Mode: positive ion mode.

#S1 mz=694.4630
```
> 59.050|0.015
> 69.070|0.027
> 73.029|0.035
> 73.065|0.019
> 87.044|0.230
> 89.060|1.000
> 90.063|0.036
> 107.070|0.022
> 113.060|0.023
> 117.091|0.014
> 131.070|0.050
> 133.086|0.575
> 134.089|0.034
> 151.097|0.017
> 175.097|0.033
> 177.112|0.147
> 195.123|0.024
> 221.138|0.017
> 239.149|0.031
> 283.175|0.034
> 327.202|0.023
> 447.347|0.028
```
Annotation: Likely formula C31H64O15 ([M+NH4]+, ion C31H68NO15+). Likely class: Organooxygen compounds. tR 156 s.
Peak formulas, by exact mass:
  m/z 87.044 C4H7O2+
  m/z 89.060 C4H9O2+
  m/z 131.070 C6H11O3+
  m/z 177.112 C8H17O4+

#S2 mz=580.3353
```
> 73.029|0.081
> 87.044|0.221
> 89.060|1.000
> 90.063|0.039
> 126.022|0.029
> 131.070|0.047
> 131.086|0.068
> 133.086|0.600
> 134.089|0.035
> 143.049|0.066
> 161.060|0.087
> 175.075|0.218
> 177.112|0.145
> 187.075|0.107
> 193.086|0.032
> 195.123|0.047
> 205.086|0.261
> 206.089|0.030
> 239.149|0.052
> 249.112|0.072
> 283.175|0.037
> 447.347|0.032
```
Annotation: Fragments with one fitting formula: 131.086 C10H11+, 89.060 C4H9O2+, 87.044 C4H7O2+, 73.029 C3H5O2+. Commonly read as 89.060 (polyethylene glycol unit), though other structures fit. tR 159 s.

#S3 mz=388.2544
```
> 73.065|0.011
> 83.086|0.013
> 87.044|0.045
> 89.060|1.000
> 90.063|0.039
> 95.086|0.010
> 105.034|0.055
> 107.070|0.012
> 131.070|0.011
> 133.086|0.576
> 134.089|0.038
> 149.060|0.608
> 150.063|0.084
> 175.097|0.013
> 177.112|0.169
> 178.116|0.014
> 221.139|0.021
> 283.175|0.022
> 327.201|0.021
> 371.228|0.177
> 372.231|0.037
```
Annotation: [M+NH4]+ of C16H34O9; probably Octaethylene glycol, OCCOCCOCCOCCOCCOCCOCCOCCO or a near isomer. Likely class: Organooxygen compounds. tR 164 s.
Ranked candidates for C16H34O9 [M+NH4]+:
  Octaethylene glycol, OCCOCCOCCOCCOCCOCCOCCOCCO, p=50%
  none of these, p=50%
Peak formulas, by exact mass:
  m/z 87.044 C4H7O2+
  m/z 89.060 C4H9O2+
  m/z 105.034 C7H5O+
  m/z 149.060 C9H9O2+
  m/z 177.112 C8H17O4+
  m/z 371.228 C16H35O9+ (NH3 lost)

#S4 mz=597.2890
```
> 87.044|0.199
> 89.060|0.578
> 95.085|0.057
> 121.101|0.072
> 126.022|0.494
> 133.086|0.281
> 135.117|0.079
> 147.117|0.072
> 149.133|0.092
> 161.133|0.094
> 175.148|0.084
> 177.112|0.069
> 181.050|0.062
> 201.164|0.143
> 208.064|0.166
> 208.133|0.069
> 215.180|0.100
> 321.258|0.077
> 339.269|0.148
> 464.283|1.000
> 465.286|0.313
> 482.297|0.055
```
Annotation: [M+NH4]+ of C26H45NO9S2; probably Taurochenodeoxycholic acid 3-sulfate, CC(CCC(=O)NCCS(=O)(=O)O)C1CCC2C3C(O)CC4CC(OS(=O)(=O)O)CCC4(C)C3CCC12C or a near isomer. Likely class: Steroids and steroid derivatives. This scan alone may not settle the call. tR 165 s.
Ranked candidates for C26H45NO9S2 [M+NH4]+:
  Taurochenodeoxycholic acid 3-sulfate, CC(CCC(=O)NCCS(=O)(=O)O)C1CCC2C3C(O)CC4CC(OS(=O)(=O)O)CCC4(C)C3CCC12C, p=35%
  Taurochenodeoxycholic acid 7-sulfate, CC(CCC(=O)NCCS(=O)(=O)O)C1CCC2C3C(OS(=O)(=O)O)CC4CC(O)CCC4(C)C3CCC12C, p=11%
  taurodeoxycholic acid 3-sulfate, CC(CCC(=O)NCCS(=O)(=O)O)C1CCC2C3CCC4CC(OS(=O)(=O)O)CCC4(C)C3CC(O)C12C, p=8%
  none of these, p=46%
Peak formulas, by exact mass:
  m/z 87.044 C4H7O2+
  m/z 89.060 C4H9O2+
  m/z 95.085 C7H11+
  m/z 121.101 C9H13+
  m/z 126.022 C2H8NO3S+
  m/z 135.117 C10H15+
  m/z 147.117 C11H15+
  m/z 149.133 C11H17+
  m/z 161.133 C12H17+
  m/z 175.148 C13H19+
  m/z 177.112 C8H17O4+
  m/z 181.050 C9H9O4+
  m/z 201.164 C15H21+
  m/z 208.064 C7H14NO4S+
  m/z 208.133 C12H18NO2+
  m/z 215.180 C16H23+
  m/z 339.269 C24H35O+
  m/z 464.283 C22H42NO9+
  m/z 482.297 C23H48NO5S2+

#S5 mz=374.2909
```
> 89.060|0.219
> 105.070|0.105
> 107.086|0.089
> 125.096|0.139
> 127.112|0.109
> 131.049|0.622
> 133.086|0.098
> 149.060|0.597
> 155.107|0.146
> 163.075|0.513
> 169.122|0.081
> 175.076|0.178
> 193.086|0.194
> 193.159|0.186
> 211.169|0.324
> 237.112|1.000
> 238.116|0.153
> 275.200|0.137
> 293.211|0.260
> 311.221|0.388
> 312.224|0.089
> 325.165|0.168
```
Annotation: Ion formula probably C20H40NO5+. This scan alone may not settle the call. tR 165 s.
Peak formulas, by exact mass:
  m/z 105.070 C8H9+
  m/z 107.086 C8H11+
  m/z 125.096 C8H13O+
  m/z 127.112 C8H15O+
  m/z 131.049 C9H7O+
  m/z 149.060 C9H9O2+
  m/z 155.107 C9H15O2+
  m/z 163.075 C10H11O2+
  m/z 169.122 C10H17O2+
  m/z 175.076 C11H11O2+
  m/z 193.086 C11H13O3+
  m/z 193.159 C13H21O+
  m/z 211.169 C13H23O2+
  m/z 275.200 C18H27O2+ (C2H13NO3 lost)
  m/z 293.211 C18H29O3+ (C2H11NO2 lost)
  m/z 311.221 C18H31O4+ (C2H9NO lost)

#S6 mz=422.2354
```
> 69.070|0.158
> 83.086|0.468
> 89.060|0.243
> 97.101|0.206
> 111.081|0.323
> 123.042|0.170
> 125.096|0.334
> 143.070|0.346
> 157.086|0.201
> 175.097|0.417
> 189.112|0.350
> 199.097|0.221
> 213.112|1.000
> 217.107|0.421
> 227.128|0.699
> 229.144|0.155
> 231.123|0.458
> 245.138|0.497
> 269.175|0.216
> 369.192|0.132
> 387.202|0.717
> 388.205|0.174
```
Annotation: Ion formula probably C19H36NO9+. tR 167 s.
Peak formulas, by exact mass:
  m/z 69.070 C5H9+
  m/z 83.086 C6H11+
  m/z 89.060 C4H9O2+
  m/z 97.101 C7H13+
  m/z 111.081 C7H11O+
  m/z 125.096 C8H13O+
  m/z 143.070 C7H11O3+
  m/z 157.086 C8H13O3+
  m/z 175.097 C8H15O4+
  m/z 189.112 C9H17O4+
  m/z 199.097 C10H15O4+
  m/z 213.112 C11H17O4+
  m/z 217.107 C10H17O5+
  m/z 227.128 C12H19O4+
  m/z 229.144 C12H21O4+
  m/z 231.123 C11H19O5+
  m/z 245.138 C12H21O5+
  m/z 269.175 C15H25O4+
  m/z 369.192 C19H29O7+ (2 H2O + NH3 lost)
  m/z 387.202 C19H31O8+ (H2O + NH3 lost)

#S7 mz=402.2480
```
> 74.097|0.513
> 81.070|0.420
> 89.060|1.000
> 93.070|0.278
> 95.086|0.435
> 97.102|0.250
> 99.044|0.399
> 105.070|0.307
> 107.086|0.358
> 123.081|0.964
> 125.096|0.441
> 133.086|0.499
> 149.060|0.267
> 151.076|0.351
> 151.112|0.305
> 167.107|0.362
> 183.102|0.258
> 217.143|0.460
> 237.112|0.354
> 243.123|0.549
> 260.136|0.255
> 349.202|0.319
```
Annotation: Ion formula probably C20H36NO7+. tR 167 s.
Peak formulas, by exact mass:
  m/z 81.070 C6H9+
  m/z 89.060 C4H9O2+
  m/z 93.070 C7H9+
  m/z 95.086 C7H11+
  m/z 97.102 C7H13+
  m/z 99.044 C5H7O2+
  m/z 105.070 C8H9+
  m/z 107.086 C8H11+
  m/z 123.081 C8H11O+
  m/z 125.096 C8H13O+
  m/z 149.060 C9H9O2+
  m/z 151.076 C9H11O2+
  m/z 151.112 C10H15O+
  m/z 167.107 C10H15O2+
  m/z 183.102 C10H15O3+
  m/z 217.143 C11H21O4+
  m/z 243.123 C12H19O5+
  m/z 349.202 C20H29O5+ (2 H2O + NH3 lost)

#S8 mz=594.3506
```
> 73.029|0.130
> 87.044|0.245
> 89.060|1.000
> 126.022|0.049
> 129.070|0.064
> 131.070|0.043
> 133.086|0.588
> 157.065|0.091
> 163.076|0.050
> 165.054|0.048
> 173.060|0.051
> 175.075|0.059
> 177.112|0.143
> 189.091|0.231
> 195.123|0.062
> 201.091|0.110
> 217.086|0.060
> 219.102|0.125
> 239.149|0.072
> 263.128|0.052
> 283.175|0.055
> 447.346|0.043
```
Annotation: Fragments with one fitting formula: 129.070 C10H9+, 89.060 C4H9O2+, 87.044 C4H7O2+, 73.029 C3H5O2+. Commonly read as 89.060 (polyethylene glycol unit), though other structures fit. tR 167 s.

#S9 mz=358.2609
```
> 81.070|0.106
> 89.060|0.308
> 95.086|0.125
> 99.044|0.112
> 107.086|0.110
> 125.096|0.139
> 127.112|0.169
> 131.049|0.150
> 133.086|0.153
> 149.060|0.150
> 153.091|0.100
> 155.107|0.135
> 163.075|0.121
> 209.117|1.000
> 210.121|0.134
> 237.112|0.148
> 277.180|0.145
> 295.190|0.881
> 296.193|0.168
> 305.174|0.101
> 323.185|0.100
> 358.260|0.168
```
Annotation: Ion formula probably C19H36NO5+. This scan alone may not settle the call. tR 168 s.
Peak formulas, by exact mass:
  m/z 81.070 C6H9+
  m/z 95.086 C7H11+
  m/z 99.044 C5H7O2+
  m/z 107.086 C8H11+
  m/z 125.096 C8H13O+
  m/z 127.112 C8H15O+
  m/z 131.049 C9H7O+
  m/z 149.060 C9H9O2+
  m/z 153.091 C9H13O2+
  m/z 155.107 C9H15O2+
  m/z 163.075 C10H11O2+
  m/z 277.180 C17H25O3+ (C2H11NO2 lost)
  m/z 295.190 C17H27O4+ (C2H9NO lost)
  m/z 358.260 C19H36NO5+ precursor

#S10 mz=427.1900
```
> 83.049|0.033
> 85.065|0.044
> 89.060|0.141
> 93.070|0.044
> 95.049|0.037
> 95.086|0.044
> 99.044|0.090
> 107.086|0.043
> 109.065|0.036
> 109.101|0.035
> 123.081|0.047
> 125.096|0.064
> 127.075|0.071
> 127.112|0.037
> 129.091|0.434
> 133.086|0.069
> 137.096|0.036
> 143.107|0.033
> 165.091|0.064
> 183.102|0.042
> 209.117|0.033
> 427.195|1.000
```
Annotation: Fragments with one fitting formula: 125.096 C8H13O+, 109.101 C8H13+, 107.086 C8H11+, 95.086 C7H11+, 93.070 C7H9+, 89.060 C4H9O2+. Commonly read as 89.060 (polyethylene glycol unit), though other structures fit. tR 168 s.

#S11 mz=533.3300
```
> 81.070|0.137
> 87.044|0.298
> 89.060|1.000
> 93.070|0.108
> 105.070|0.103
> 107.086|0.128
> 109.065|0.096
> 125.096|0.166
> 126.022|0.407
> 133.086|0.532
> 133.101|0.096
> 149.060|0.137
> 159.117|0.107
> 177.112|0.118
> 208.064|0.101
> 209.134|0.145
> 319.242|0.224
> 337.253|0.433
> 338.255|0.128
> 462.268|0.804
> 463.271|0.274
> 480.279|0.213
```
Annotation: [M+NH4]+ of C26H45NO7S; a weak lead is taurohyocholic acid, CC(CCC(=O)NCCS(=O)(=O)O)C1CCC2C3C(O)C(O)C4CC(O)CCC4(C)C3CCC12C or something close to it. Likely class: Steroids and steroid derivatives. tR 168 s.
Ranked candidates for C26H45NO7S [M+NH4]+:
  taurohyocholic acid, CC(CCC(=O)NCCS(=O)(=O)O)C1CCC2C3C(O)C(O)C4CC(O)CCC4(C)C3CCC12C, p=11%
  CC(CCC(=O)NCCS(=O)(=O)O)C1CCC2C3(O)CCC4CC(O)CCC4(C)C3CC(O)C12C, p=9%
  none of these, p=80%
Peak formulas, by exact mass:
  m/z 81.070 C6H9+
  m/z 87.044 C4H7O2+
  m/z 93.070 C7H9+
  m/z 105.070 C8H9+
  m/z 107.086 C8H11+
  m/z 109.065 C7H9O+
  m/z 125.096 C8H13O+
  m/z 126.022 C2H8NO3S+
  m/z 149.060 C9H9O2+
  m/z 159.117 C12H15+
  m/z 208.064 C7H14NO4S+
  m/z 209.134 C16H17+
  m/z 462.268 C26H40NO4S+ (H9NO3 lost)
  m/z 480.279 C26H42NO5S+ (2 H2O + NH3 lost)

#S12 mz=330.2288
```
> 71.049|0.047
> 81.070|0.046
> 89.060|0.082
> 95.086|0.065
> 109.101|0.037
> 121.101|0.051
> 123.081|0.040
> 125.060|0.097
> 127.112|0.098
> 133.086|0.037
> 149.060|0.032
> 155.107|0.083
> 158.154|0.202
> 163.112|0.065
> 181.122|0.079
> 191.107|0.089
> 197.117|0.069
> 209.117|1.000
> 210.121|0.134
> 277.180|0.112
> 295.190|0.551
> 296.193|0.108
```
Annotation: The ion is C17H32NO5+. Much of the strong signal is not assigned to this ion. tR 169 s.

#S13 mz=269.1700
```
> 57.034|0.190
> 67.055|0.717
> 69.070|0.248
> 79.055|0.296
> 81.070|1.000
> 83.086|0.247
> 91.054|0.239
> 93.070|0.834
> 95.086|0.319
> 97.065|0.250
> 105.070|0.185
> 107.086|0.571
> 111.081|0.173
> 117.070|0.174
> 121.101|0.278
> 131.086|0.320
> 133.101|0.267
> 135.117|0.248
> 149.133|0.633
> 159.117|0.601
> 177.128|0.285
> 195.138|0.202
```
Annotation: Fragments with one fitting formula: 149.133 C11H17+, 135.117 C10H15+, 121.101 C9H13+, 107.086 C8H11+, 105.070 C8H9+, 95.086 C7H11+, 93.070 C7H9+, 91.054 C7H7+, 83.086 C6H11+, 81.070 C6H9+, 79.055 C6H7+, 69.070 C5H9+, 67.055 C5H7+, 57.034 C3H5O+. Commonly read as 91.054 (benzyl or tropylium), though other structures fit. tR 169 s.

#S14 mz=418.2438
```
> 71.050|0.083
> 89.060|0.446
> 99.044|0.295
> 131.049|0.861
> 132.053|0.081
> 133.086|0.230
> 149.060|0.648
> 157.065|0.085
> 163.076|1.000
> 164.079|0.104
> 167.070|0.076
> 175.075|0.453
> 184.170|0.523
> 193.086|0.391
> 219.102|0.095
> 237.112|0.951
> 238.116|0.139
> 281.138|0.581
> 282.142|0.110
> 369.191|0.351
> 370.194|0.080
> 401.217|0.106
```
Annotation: The ion is C20H36NO8+. This scan alone may not settle the call. tR 169 s.
Peak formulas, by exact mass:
  m/z 71.050 C4H7O+
  m/z 89.060 C4H9O2+
  m/z 99.044 C5H7O2+
  m/z 131.049 C9H7O+
  m/z 149.060 C9H9O2+
  m/z 157.065 C11H9O+
  m/z 163.076 C10H11O2+
  m/z 167.070 C9H11O3+
  m/z 175.075 C11H11O2+
  m/z 184.170 C11H22NO+
  m/z 193.086 C11H13O3+
  m/z 219.102 C13H15O3+
  m/z 369.191 C19H29O7+ (CH7NO lost)
  m/z 401.217 C20H33O8+ (NH3 lost)

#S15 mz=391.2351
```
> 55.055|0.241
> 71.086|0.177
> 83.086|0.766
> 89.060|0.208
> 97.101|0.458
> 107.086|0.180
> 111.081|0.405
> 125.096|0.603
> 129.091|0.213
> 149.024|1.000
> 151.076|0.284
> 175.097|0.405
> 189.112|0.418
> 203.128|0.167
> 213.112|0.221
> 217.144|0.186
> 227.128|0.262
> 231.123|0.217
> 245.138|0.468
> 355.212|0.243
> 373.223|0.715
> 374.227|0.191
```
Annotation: Ion formula probably C19H35O8+. tR 170 s.
Peak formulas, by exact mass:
  m/z 55.055 C4H7+
  m/z 71.086 C5H11+
  m/z 83.086 C6H11+
  m/z 89.060 C4H9O2+
  m/z 97.101 C7H13+
  m/z 107.086 C8H11+
  m/z 111.081 C7H11O+
  m/z 125.096 C8H13O+
  m/z 129.091 C7H13O2+
  m/z 149.024 C8H5O3+
  m/z 151.076 C9H11O2+
  m/z 175.097 C8H15O4+
  m/z 189.112 C9H17O4+
  m/z 203.128 C10H19O4+
  m/z 213.112 C11H17O4+
  m/z 217.144 C11H21O4+
  m/z 227.128 C12H19O4+
  m/z 231.123 C11H19O5+
  m/z 245.138 C12H21O5+
  m/z 355.212 C19H31O6+ (2 H2O lost)
  m/z 373.223 C19H33O7+ (H2O lost)

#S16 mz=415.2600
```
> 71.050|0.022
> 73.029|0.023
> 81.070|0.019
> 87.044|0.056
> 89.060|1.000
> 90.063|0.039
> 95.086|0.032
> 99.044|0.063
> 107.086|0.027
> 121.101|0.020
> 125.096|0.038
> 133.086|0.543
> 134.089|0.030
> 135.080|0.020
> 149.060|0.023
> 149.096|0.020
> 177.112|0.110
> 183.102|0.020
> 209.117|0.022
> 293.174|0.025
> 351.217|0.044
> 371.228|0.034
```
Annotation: Formula candidates: C22H40O5P+, score 0.38. Fragments with one fitting formula: 89.060 C4H9O2+, 87.044 C4H7O2+. Commonly read as 89.060 (polyethylene glycol unit), though other structures fit. tR 171 s.

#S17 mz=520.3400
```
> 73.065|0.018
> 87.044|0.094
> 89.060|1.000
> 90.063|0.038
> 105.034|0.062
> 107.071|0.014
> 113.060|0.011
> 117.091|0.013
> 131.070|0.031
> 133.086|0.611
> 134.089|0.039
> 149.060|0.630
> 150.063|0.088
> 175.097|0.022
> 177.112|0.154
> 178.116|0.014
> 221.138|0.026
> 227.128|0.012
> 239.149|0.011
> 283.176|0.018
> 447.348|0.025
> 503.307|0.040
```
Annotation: Fragments with one fitting formula: 89.060 C4H9O2+, 87.044 C4H7O2+. Commonly read as 89.060 (polyethylene glycol unit), though other structures fit. tR 171 s.

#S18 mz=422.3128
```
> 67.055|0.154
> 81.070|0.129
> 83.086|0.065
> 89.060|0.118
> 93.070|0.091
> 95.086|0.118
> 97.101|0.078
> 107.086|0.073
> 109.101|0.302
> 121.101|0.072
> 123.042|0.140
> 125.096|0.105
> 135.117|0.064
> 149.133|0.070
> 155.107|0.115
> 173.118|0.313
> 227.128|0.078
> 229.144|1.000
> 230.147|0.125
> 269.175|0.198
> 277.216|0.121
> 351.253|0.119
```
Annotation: Likely the lipid MG 18:1;O3 (C21H40O7, [M+NH4]+). tR 171 s.
Peak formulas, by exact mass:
  m/z 67.055 C5H7+
  m/z 81.070 C6H9+
  m/z 83.086 C6H11+
  m/z 89.060 C4H9O2+
  m/z 93.070 C7H9+
  m/z 95.086 C7H11+
  m/z 97.101 C7H13+
  m/z 107.086 C8H11+
  m/z 109.101 C8H13+
  m/z 121.101 C9H13+
  m/z 125.096 C8H13O+
  m/z 135.117 C10H15+
  m/z 149.133 C11H17+
  m/z 155.107 C9H15O2+
  m/z 173.118 C9H17O3+
  m/z 227.128 C12H19O4+
  m/z 229.144 C12H21O4+
  m/z 277.216 C18H29O2+
  m/z 351.253 C21H35O4+ (H9NO3 lost)

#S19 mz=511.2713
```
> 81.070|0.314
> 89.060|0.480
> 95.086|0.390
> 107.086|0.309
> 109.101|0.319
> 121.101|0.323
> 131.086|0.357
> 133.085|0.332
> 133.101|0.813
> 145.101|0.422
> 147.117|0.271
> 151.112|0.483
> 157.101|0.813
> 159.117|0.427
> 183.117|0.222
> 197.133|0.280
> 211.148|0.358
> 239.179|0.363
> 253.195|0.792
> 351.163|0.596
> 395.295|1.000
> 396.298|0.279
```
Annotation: Likely formula C27H42O7S ([M+H]+, ion C27H43O7S+). Likely class: Steroids and steroid derivatives. tR 172 s.
Peak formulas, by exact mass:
  m/z 81.070 C6H9+
  m/z 95.086 C7H11+
  m/z 107.086 C8H11+
  m/z 109.101 C8H13+
  m/z 121.101 C9H13+
  m/z 131.086 C10H11+
  m/z 145.101 C11H13+
  m/z 147.117 C11H15+
  m/z 151.112 C10H15O+
  m/z 157.101 C12H13+
  m/z 159.117 C12H15+
  m/z 183.117 C14H15+
  m/z 197.133 C15H17+
  m/z 211.148 C16H19+
  m/z 239.179 C18H23+
  m/z 253.195 C19H25+
  m/z 351.163 C19H27O4S+

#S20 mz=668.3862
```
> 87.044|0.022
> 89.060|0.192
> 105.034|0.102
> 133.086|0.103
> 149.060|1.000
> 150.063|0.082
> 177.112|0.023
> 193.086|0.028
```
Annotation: [M+NH4]+ of C31H54O14, probably O=C(OCCOCCOCCOCCOCCOCCOCCOCCOCCOCCOCCOCCO)c1ccccc1. Likely class: Benzene and substituted derivatives. tR 172 s.
Ranked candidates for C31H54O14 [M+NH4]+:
  O=C(OCCOCCOCCOCCOCCOCCOCCOCCOCCOCCOCCOCCO)c1ccccc1, p=72%
  none of these, p=28%
Peak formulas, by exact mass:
  m/z 89.060 C4H9O2+ (*CCOCCO)
  m/z 105.034 C7H5O+ benzoyl
  m/z 149.060 C9H9O2+ (*CCOC(=O)c1ccccc1)

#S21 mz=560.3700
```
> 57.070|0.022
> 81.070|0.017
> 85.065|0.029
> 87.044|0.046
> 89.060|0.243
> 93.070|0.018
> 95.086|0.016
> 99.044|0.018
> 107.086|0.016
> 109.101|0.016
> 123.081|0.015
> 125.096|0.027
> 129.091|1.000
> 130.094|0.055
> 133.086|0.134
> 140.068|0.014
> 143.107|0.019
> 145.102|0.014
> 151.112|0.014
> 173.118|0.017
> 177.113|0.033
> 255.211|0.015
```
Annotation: Formula candidates: C29H55NO7P+, score 0.45. Fragments with one fitting formula: 89.060 C4H9O2+. Commonly read as 89.060 (polyethylene glycol unit), though other structures fit. tR 173 s.

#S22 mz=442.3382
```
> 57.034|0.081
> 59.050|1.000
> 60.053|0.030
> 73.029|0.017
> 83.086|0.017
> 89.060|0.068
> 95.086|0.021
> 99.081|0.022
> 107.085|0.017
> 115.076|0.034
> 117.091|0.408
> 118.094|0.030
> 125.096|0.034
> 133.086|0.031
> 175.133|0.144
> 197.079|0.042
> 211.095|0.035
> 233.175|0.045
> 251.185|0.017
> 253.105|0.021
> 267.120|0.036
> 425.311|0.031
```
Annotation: [M+NH4]+ of C21H44O8; best candidate, uncertain: PPG (7), CC(O)COC(C)COC(C)COC(C)COC(C)COC(C)COC(C)CO. Likely class: Organooxygen compounds. tR 173 s.
Ranked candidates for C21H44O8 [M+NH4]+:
  PPG (7), CC(O)COC(C)COC(C)COC(C)COC(C)COC(C)COC(C)CO, p=70%
  CC(O)COCC(C)OCC(C)OCC(C)OCC(C)OCC(C)OCC(C)O, p=5%
  none of these, p=25%
Peak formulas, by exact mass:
  m/z 57.034 C3H5O+
  m/z 59.050 C3H7O+
  m/z 89.060 C4H9O2+
  m/z 117.091 C6H13O2+
  m/z 175.133 C9H19O3+
  m/z 233.175 C12H25O4+

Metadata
Organism: Homo sapiens
Acquired on: Q Exactive
Extract: ethanol-water (9:1)
Material: feces
Method: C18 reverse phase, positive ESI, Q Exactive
Time: day 7
Keywords: SEED, untargeted metabolomics, fecal
